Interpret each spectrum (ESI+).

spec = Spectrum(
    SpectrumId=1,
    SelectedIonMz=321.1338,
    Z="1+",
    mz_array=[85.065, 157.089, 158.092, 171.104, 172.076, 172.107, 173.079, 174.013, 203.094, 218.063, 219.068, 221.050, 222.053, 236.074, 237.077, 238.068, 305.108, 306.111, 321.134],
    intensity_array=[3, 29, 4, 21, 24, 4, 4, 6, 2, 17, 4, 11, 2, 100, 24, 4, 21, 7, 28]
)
Ion C17H22NO3S+, likely [M+H]+ of C17H21NO3S; structure open. What was isolated is the M+1 isotope of that ion. Estimated probability 0.89. tR 1089 s.

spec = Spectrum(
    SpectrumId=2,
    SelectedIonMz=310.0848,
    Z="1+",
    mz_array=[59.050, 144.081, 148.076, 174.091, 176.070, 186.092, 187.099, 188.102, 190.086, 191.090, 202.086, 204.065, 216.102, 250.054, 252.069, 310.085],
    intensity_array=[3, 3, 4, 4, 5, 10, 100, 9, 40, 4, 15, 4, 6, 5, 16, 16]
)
Tentative composition C13H16N3O4S+. Estimated probability 0.55. tR 457 s.
Peaks: 176.070: C10H10NO2+ (C3H6N2O2S lost) | 186.092: C12H12NO+ (CH4N2O3S lost) | 190.086: C11H12NO2+ (C2H4N2O2S lost) | 202.086: C12H12NO2+ (CH4N2O2S lost) | 216.102: C13H14NO2+ (H2N2O2S lost) | 250.054: C12H12NO3S+ (CH4N2O lost) | 252.069: C12H14NO3S+ (CH2N2O lost) | 310.085: C13H16N3O4S+ (precursor)

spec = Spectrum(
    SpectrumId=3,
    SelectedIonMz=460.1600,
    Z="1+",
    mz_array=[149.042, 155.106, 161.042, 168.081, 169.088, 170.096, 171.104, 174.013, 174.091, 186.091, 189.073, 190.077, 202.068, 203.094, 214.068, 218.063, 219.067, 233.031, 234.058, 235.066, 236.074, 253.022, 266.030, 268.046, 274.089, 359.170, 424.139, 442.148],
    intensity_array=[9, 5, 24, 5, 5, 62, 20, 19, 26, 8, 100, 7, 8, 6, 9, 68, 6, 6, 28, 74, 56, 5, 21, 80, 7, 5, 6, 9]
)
Tentative composition C24H30NO4S2+. Estimated probability 0.67. tR 1250 s.
Peaks: 149.042: C9H9S+ | 155.106: C9H15O2+ | 161.042: C10H9S+ | 168.081: C12H10N+ | 169.088: C9H13O3+ | 186.091: C12H12NO+ | 189.073: C12H13S+ | 203.094: C10H19S2+ | 233.031: C9H13O3S2+ | 274.089: C15H16NO2S+ (C9H14O2S lost) | 359.170: C21H27O3S+ (C3H3NOS lost) | 424.139: C24H26NO2S2+ (2 H2O lost) | 442.148: C24H28NO3S2+ (H2O lost)

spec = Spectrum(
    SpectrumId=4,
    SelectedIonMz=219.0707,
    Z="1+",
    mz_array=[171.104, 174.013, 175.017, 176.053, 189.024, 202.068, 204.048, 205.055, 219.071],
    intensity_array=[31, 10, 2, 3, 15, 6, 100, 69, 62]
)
Ion C10H11N4S+, likely [M+H]+ of C10H10N4S; structure open. Estimated probability 0.79. tR 1194 s.
Peaks: 189.024: C8H5N4S+ (C2H6 lost) | 205.055: C9H9N4S+ (CH2 lost) | 219.071: C10H11N4S+ (precursor)

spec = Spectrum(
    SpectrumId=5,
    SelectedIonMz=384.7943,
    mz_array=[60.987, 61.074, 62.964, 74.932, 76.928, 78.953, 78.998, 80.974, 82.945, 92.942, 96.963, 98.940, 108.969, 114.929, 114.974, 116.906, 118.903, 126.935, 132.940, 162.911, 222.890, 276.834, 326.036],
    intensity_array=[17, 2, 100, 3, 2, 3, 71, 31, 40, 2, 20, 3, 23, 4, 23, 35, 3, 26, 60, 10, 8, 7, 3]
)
Reads as inorganic or metal-containing ion. Estimated probability 0.80. tR 169 s.

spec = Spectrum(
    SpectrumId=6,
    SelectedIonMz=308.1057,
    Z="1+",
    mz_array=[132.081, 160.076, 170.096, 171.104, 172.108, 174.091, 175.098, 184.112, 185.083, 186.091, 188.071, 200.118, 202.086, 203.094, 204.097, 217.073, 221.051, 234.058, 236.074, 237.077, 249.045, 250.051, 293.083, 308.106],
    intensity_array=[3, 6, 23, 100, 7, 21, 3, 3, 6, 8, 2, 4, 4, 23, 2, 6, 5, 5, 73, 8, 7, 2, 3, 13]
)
Ion C14H18N3O3S+, likely [M+H]+ of C14H17N3O3S; structure open. Estimated probability 0.74. tR 527 s.
Structure candidates for C14H17N3O3S [M+H]+, most likely first: CC(=O)NNS(=O)(=O)c1cccc2c(N(C)C)cccc12 (in silico) (0.13) | CN(C)c1cccc2c(S(=O)(=O)NCC(N)=O)cccc12 (0.04) | not listed (0.83)
Peaks: 160.076: C10H10NO+ (C4H8N2O2S lost) | 186.091: C12H12NO+ (C2H6N2O2S lost) | 202.086: C12H12NO2+ (C2H6N2OS lost) | 234.058: C12H12NO2S+ (C2H6N2O lost) | 308.106: C14H18N3O3S+ (precursor)

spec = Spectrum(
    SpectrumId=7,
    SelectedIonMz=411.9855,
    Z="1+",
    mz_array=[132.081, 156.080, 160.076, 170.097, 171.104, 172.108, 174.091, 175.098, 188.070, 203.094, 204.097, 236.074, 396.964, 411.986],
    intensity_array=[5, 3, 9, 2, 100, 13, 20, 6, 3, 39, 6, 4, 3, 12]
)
Tentative composition C14H15Cl3N3O3S+. What was isolated is the M+2 isotope of that ion. Estimated probability 0.57. tR 1155 s.

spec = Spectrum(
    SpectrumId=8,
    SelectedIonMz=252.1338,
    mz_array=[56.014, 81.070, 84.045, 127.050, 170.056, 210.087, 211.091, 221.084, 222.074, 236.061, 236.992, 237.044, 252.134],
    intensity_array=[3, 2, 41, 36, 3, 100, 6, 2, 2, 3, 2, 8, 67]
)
Ion C12H18N3O3+, likely [M+H]+ of C12H17N3O3; structure open. Estimated probability 0.84. tR 1069 s.
Structure candidates for C12H17N3O3 [M+H]+, most likely first: 1,3-bis(prop-2-enyl)-5-propyl-1,3,5-triazinane-2,4,6-trione, C=CCn1c(=O)n(CC=C)c(=O)n(CCC)c1=O (0.13) | C=CCn1c(=O)n(CC=C)c(=O)n(C(C)C)c1=O (0.09) | 2,4-bis(prop-2-enoxy)-6-propoxy-1,3,5-triazine, C=CCOc1nc(OCC=C)nc(OCCC)n1 (0.05) | not listed (0.73)
Peaks: 84.045: C4H6NO+ (C8H12N2O2 lost) | 127.050: C5H7N2O2+ (C7H11NO lost) | 210.087: C9H12N3O3+ (C3H6 lost) | 252.134: C12H18N3O3+ (precursor)

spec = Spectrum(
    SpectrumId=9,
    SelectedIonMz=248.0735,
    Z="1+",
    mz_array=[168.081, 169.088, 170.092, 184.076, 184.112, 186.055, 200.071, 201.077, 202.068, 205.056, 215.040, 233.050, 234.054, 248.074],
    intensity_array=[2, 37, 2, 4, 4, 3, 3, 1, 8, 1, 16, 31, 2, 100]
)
Ion C13H14NO2S+, likely [M+H]+ of C13H13NO2S; structure open. Estimated probability 0.88. tR 793 s.
Peaks: 168.081: C12H10N+ (CH4O2S lost) | 184.076: C12H10NO+ (CH4OS lost) | 184.112: C13H14N+ (O2S lost) | 186.055: C11H8NO2+ (C2H6S lost) | 200.071: C12H10NO2+ (CH4S lost) | 202.068: C12H12NS+ (CH2O2 lost) | 248.074: C13H14NO2S+ (precursor)

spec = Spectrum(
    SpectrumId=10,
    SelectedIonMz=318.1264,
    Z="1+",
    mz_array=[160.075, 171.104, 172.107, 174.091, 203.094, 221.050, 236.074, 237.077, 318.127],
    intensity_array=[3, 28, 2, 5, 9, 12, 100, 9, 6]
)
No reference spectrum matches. Tentative formulas, best first: C16H17FN3O3+, score 0.16. tR 1259 s.

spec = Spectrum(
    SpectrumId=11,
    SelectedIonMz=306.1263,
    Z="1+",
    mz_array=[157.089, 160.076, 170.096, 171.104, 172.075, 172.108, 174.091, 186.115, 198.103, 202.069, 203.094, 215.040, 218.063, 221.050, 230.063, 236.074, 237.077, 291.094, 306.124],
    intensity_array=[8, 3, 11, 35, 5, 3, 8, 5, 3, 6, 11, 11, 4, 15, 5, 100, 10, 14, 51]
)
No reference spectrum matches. Tentative formulas, best first: C15H20N3O2S+, score 0.65. If right, neutral C15H19N3O2S, [M+H]+. Assuming C15H20N3O2S+: main product ions: 230.063 C13H12NOS+, 218.063 C12H12NOS+, 202.069 C12H12NS+, 172.075 C11H10NO+. tR 1064 s.

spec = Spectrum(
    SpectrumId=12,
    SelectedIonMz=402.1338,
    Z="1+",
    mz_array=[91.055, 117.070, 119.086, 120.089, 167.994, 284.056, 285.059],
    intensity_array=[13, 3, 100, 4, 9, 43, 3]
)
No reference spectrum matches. Tentative formulas, best first: C24H20NO5+, score 0.57. Assuming C24H20NO5+: fragment formulas: 284.056 C15H10NO5+, 119.086 C9H11+, 91.055 C7H7+. tR 977 s.

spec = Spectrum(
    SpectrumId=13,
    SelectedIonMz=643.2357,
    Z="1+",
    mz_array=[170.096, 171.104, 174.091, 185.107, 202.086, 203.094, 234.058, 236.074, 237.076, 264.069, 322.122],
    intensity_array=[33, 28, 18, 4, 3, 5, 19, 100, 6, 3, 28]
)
Tentative composition C30H39N6O6S2+. Estimated probability 0.75. tR 899 s.
Peaks: 185.107: C12H13N2+

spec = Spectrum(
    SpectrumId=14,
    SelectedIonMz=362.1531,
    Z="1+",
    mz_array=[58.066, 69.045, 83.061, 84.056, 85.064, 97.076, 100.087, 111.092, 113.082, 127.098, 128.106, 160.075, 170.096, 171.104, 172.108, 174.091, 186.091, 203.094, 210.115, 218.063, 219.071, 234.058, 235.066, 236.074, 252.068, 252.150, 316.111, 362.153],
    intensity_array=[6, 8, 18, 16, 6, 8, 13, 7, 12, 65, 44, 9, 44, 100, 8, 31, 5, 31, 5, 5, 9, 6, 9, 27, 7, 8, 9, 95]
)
Tentative composition C18H24N3O3S+. Estimated probability 0.65. tR 875 s.
Peaks: 58.066: C3H8N+ | 69.045: C3H5N2+ | 83.061: C4H7N2+ | 84.056: C3H6N3+ | 97.076: C5H9N2+ | 100.087: C4H10N3+ | 111.092: C6H11N2+ | 128.106: C7H14NO+ | 160.075: C10H10NO+ | 186.091: C12H12NO+ (C6H12N2O2S lost) | 234.058: C12H12NO2S+ (C6H12N2O lost) | 252.068: C12H14NO3S+ (C6H10N2 lost) | 252.150: C16H18N3+ (C2H6O3S lost) | 316.111: C16H18N3O2S+ (C2H6O lost) | 362.153: C18H24N3O3S+ (precursor)

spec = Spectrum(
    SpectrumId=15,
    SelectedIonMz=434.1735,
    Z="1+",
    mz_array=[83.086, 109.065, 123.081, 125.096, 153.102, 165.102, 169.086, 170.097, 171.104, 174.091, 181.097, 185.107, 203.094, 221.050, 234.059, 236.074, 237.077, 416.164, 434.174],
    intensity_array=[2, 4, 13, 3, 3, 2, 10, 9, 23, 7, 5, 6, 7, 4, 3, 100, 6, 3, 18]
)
Ion C21H28N3O5S+, likely [M+H]+ of C21H27N3O5S; structure open. Estimated probability 0.75. tR 1031 s.
Peaks: 109.065: C7H9O+ | 123.081: C8H11O+ | 169.086: C9H13O3+ | 181.097: C9H13N2O2+ | 185.107: C12H13N2+ | 203.094: C9H15O5+ | 434.174: C21H28N3O5S+ (precursor)

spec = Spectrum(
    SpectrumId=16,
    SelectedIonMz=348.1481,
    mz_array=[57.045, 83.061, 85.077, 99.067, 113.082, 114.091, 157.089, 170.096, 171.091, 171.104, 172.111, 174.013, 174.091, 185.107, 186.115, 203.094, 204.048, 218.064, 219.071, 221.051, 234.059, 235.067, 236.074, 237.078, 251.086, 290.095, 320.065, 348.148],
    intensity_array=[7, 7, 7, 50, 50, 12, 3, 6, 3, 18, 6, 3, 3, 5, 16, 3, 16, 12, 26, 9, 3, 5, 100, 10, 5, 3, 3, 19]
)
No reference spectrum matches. Tentative formulas, best first: C16H22N5O2S+, score 0.17. Low-mass fragments fit 85.077 C4H9N2+, 83.061 C4H7N2+, 57.045 C2H5N2+. tR 532 s.

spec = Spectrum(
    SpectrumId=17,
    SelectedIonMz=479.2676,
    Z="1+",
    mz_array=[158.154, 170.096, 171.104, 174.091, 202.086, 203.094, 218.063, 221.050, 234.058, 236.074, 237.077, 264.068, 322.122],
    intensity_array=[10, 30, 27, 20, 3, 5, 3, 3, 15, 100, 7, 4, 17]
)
Ion C24H39N4O4S+, likely [M+H]+ of C24H38N4O4S; structure open. Estimated probability 0.71. tR 920 s.
Peaks: 158.154: C9H20NO+ | 203.094: C10H11N4O+ | 322.122: C15H20N3O3S+ (C9H19NO lost)

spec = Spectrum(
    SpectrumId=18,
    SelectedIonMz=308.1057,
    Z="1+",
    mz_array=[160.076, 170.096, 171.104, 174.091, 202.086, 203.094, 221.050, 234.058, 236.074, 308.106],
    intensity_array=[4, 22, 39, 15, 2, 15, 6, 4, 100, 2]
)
Ion C14H18N3O3S+, likely [M+H]+ of C14H17N3O3S; structure open. Likely class: Naphthalenes. Estimated probability 0.75. tR 803 s.
Structure candidates for C14H17N3O3S [M+H]+, most likely first: CC(=O)NNS(=O)(=O)c1cccc2c(N(C)C)cccc12 (in silico) (0.13) | CN(C)c1cccc2c(S(=O)(=O)NCC(N)=O)cccc12 (0.04) | not listed (0.83)
Peaks: 160.076: C10H10NO+ (C4H8N2O2S lost) | 234.058: C12H12NO2S+ (C2H6N2O lost) | 308.106: C14H18N3O3S+ (precursor)

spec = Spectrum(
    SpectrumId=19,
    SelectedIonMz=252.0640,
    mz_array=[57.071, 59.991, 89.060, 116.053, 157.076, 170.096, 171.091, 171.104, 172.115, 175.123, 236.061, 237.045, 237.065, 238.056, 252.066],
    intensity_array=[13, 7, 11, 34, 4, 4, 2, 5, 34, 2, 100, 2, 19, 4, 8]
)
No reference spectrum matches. Formula: undetermined. Low-mass fragments fit 89.060 C4H9O2+, 57.071 C4H9+. tR 529 s.

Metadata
Source given for the study: environmental samples
Study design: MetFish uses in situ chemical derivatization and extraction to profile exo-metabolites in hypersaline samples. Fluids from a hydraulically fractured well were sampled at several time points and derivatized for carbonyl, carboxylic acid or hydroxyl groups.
Method: carbonyl derivatization
Project: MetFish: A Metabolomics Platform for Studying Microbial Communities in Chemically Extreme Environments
